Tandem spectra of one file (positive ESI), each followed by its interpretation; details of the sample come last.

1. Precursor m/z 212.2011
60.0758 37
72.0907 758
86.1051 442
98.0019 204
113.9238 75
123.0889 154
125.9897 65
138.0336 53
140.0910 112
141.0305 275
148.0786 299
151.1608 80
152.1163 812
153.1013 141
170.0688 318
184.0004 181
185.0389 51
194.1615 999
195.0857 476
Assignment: Best ion formula, uncertain: C13H26NO+. Some main peaks are unassigned, so the spectrum may be mixed. Retention time: 5140 s.

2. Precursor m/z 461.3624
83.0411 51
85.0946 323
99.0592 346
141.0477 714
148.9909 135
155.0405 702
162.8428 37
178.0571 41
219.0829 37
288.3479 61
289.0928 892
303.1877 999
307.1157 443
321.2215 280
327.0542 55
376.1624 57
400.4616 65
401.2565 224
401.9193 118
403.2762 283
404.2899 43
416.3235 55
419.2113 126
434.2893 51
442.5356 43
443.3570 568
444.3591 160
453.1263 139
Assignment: Composition C29H49O4+; not identified further. This scan alone may not settle the call. Some main peaks are unassigned, so the spectrum may be mixed. Retention time: 5149 s.

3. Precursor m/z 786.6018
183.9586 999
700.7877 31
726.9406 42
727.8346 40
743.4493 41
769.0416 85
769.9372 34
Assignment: Best ion formula, uncertain: C44H85NO8P+. Some main peaks are unassigned, so the spectrum may be mixed. Retention time: 5150 s.

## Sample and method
Source: Homo sapiens
Acquired on: LTQ Orbitrap Velos
Sample: time: 36 h; method: lipidomics LC-MS/MS, positive mode, HSS T3, LTQ Orbitrap Velos; material: primary lung fibroblasts; treatment: icMERS-CoV infection
Data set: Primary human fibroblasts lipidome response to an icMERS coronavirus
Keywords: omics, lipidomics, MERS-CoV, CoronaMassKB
